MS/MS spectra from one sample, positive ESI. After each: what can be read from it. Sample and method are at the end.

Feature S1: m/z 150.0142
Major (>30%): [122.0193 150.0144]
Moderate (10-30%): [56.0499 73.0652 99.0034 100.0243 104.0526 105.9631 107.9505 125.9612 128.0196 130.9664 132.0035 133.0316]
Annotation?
Mass differences fit H2O to 132.0035, CO to 122.0193. Formula: undetermined. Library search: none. Retention time: 94 s.

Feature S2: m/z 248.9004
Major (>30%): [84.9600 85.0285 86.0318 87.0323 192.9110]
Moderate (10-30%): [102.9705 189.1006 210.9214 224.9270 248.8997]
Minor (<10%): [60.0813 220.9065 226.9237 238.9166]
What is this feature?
Likely inorganic or metal-containing ion. This scan alone may not settle the call. Retention time: 95 s.

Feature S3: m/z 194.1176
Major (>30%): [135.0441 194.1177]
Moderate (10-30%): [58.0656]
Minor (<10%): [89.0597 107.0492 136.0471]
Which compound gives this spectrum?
[M]+ of C11H16NO2; best candidate, uncertain: (4-carboxyphenyl)methyl-trimethylazanium, C[N+](C)(C)Cc1ccc(C(=O)O)cc1. Retention time: 96 s.
Candidates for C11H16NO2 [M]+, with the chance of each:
  (4-carboxyphenyl)methyl-trimethylazanium, C[N+](C)(C)Cc1ccc(C(=O)O)cc1, p=0.58
  (3-carboxyphenyl)methyl-trimethylazanium, C[N+](C)(C)Cc1cccc(C(=O)O)c1, p=0.06
  not listed, p=0.36
Peak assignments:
  58.0656: C3H8N+ (C8H8O2 lost)
  107.0492: C7H7O+ (C4H9NO lost)
  135.0441: C8H7O2+ (C3H9N lost)
  194.1177: C11H16NO2+ (precursor)

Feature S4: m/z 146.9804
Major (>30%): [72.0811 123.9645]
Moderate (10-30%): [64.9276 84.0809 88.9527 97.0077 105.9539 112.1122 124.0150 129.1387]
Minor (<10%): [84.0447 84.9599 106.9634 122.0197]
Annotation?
Formula: undetermined. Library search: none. Retention time: 98 s.

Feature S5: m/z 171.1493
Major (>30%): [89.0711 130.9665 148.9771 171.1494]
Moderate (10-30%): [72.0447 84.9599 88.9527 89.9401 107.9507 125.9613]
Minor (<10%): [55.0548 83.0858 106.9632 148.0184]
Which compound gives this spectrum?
Best ion formula, uncertain: C9H19N2O+. Some main peaks are unassigned, so the spectrum may be mixed. Retention time: 99 s.

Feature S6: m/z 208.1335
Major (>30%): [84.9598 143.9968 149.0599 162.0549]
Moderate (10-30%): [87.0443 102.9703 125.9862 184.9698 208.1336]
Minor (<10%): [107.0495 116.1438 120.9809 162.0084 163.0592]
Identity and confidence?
Best ion formula, uncertain: C12H18NO2+. Some main peaks are unassigned, so the spectrum may be mixed. Retention time: 99 s.

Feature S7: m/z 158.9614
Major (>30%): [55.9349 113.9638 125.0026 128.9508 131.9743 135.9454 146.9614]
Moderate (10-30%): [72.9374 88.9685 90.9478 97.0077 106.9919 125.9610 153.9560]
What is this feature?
Likely inorganic or metal-containing ion. Retention time: 101 s.

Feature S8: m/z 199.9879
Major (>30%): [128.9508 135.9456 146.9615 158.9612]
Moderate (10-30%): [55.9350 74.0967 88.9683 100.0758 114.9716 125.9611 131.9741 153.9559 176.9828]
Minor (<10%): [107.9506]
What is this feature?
Likely inorganic or metal-containing ion. Retention time: 101 s.

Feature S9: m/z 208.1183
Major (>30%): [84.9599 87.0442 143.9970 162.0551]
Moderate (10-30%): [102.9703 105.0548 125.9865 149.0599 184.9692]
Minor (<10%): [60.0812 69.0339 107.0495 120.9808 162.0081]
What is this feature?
Ion C8H18NO5+, likely [M+NH4]+ of C8H14O5; structure open. Some main peaks are unassigned, so the spectrum may be mixed. Retention time: 101 s.

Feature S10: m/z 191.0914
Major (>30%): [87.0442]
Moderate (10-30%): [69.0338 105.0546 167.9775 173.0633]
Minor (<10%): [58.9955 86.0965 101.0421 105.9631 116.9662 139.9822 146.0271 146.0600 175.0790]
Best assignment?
Ion C8H15O5+, likely [M+H]+ of C8H14O5; structure open. This scan alone may not settle the call. Retention time: 102 s.
Candidates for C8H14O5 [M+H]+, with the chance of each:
  CC(O)CC(=O)OC(C)CC(=O)O, p=0.15
  not listed, p=0.85
Peak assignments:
  69.0338: C4H5O+ (C4H10O4 lost)
  87.0442: C4H7O2+ (C4H8O3 lost)
  105.0546: C4H9O3+ (C4H6O2 lost)

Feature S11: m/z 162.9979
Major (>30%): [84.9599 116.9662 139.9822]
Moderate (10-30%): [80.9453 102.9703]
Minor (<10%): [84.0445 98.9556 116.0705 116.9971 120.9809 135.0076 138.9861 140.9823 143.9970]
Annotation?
Likely inorganic or metal-containing ion. This scan alone may not settle the call. Retention time: 102 s.

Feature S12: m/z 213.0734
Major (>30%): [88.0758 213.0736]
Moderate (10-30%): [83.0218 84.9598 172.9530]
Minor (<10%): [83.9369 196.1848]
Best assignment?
The ion is C8H14NaO5+. Another ion of the same compound would help confirm this. Some main peaks are unassigned, so the spectrum may be mixed. Retention time: 103 s.

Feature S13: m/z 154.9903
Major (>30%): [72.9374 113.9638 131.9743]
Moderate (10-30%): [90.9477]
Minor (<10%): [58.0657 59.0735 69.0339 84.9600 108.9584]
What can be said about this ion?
Likely inorganic or metal-containing ion. Retention time: 104 s.

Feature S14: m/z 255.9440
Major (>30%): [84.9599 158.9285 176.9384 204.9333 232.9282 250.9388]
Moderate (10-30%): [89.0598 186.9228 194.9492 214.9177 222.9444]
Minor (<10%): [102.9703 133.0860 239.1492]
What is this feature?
Likely inorganic or metal-containing ion. Retention time: 106 s.

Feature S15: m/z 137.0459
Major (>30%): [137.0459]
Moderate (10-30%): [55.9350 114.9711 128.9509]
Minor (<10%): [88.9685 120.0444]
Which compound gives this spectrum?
Best ion formula, uncertain: C5H5N4O+. May be an in-source fragment. Retention time: 108 s.

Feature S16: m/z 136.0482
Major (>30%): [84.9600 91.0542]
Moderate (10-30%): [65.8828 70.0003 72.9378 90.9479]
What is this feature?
Best ion formula, uncertain: C4H7N3NaO+. Another ion of the same compound would help confirm this. Retention time: 108 s.

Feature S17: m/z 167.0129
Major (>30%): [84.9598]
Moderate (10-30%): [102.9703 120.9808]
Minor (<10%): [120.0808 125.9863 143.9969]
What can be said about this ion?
Likely inorganic or metal-containing ion. Retention time: 108 s.

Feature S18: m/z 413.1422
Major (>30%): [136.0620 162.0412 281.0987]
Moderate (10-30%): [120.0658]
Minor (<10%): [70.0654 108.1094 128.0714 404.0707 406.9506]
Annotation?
[M+H]+ of C15H20N6O8, probably N6-Threonylcarbamoyladenosine, CC(O)C(NC(=O)Nc1ncnc2c1ncn2C1OC(CO)C(O)C1O)C(=O)O. Retention time: 110 s.
Candidates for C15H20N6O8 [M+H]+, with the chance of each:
  N6-Threonylcarbamoyladenosine, CC(O)C(NC(=O)Nc1ncnc2c1ncn2C1OC(CO)C(O)C1O)C(=O)O, p=0.76
  not listed, p=0.24
Peak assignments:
  70.0654: C4H8N+
  120.0658: C4H10NO3+
  128.0714: C6H10NO2+
  136.0620: C5H6N5+ protonated adenine
  162.0412: C6H4N5O+

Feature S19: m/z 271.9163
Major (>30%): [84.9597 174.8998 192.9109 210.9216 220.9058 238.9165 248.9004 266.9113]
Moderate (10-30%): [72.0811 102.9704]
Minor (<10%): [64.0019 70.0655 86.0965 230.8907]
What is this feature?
Likely inorganic or metal-containing ion. Retention time: 111 s.

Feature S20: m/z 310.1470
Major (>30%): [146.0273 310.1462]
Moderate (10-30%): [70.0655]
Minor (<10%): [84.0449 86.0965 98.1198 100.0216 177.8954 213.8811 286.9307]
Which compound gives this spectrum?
Best ion formula, uncertain: C16H24NO3S+. Retention time: 111 s.
Candidates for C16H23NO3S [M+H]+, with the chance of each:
  CCC(C)(C)c1ccc(OCC2NC(C(=O)O)CS2)cc1, p=0.13
  Cc1ccc(C(C)(C)C)c(OCC2NC(C(=O)O)CS2)c1, p=0.06
  not listed, p=0.81
Peak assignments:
  70.0655: C4H8N+
  84.0449: C4H6NO+
  86.0965: C5H12N+
  100.0216: C4H6NS+
  146.0273: C5H8NO2S+ (C11H16O lost)
  310.1462: C16H24NO3S+ (precursor)

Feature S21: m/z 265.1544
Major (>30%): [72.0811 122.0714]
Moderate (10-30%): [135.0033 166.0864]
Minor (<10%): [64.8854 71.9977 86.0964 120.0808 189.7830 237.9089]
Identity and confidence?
Likely Valylphenylalanine, CC(C)C(N)C(=O)NC(Cc1ccccc1)C(=O)O or a close isomer (C14H20N2O3, [M+H]+). Retention time: 112 s.
Candidates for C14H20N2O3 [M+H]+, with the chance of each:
  Valylphenylalanine, CC(C)C(N)C(=O)NC(Cc1ccccc1)C(=O)O, p=0.77
  not listed, p=0.23
Peak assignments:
  72.0811: C4H10N+ (C10H11NO3 lost)
  86.0964: C5H12N+ (C9H9NO3 lost)
  120.0808: C8H10N+ (C6H11NO3 lost)
  166.0864: C9H12NO2+ (C5H9NO lost)

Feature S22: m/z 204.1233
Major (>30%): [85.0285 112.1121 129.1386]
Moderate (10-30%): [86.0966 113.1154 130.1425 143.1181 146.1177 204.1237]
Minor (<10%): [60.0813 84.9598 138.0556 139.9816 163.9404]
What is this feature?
The ion is C9H18NO4+. Retention time: 114 s.
Peak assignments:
  60.0813: C3H10N+ (C6H8O4 lost)
  85.0285: C4H5O2+ (C5H13NO2 lost)
  86.0966: C5H12N+ (C4H6O4 lost)
  112.1121: C7H14N+ (C2H4O4 lost)
  138.0556: C7H8NO2+ (C2H10O2 lost)
  146.1177: C7H16NO2+ (C2H2O2 lost)
  204.1237: C9H18NO4+ (precursor)

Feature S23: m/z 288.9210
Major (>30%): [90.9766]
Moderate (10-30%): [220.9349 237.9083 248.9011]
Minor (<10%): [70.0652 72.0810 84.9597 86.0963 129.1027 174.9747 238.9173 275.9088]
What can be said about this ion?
Likely inorganic or metal-containing ion. Retention time: 117 s.

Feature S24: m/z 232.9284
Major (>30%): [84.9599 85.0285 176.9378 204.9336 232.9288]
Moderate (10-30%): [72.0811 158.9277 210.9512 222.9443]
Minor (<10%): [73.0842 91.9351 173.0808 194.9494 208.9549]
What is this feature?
Likely inorganic or metal-containing ion. Retention time: 117 s.

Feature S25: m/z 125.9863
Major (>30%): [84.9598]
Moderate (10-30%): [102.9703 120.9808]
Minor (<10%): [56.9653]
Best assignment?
Reads as calcium adduct ion (CaC3H4NO2+). Retention time: 118 s.

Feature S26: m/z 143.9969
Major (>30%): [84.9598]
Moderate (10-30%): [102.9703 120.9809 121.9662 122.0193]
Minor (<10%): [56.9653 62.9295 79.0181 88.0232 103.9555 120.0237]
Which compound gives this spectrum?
Likely inorganic or metal-containing ion. Retention time: 123 s.

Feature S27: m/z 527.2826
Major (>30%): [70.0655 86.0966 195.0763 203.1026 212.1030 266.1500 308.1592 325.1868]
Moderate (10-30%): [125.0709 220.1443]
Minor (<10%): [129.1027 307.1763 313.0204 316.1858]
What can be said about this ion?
Best ion formula, uncertain: C23H39N6O8+. Retention time: 123 s.
Peak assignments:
  70.0655: C4H8N+
  86.0966: C5H12N+
  125.0709: C6H9N2O+
  129.1027: C6H13N2O+
  195.0763: C9H11N2O3+
  203.1026: C8H15N2O4+
  212.1030: C9H14N3O3+
  220.1443: C12H18N3O+
  266.1500: C13H20N3O3+

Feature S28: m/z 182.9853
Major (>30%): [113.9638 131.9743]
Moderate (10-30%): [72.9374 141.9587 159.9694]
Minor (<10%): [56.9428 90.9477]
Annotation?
Likely inorganic or metal-containing ion. Retention time: 124 s.

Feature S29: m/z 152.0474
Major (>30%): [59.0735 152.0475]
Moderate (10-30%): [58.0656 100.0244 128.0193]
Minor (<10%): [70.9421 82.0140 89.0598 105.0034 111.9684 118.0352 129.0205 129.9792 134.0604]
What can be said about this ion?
By mass alone: 89.0598 C4H9O2+, 58.0656 C3H8N+. Formula: undetermined. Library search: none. Retention time: 126 s.
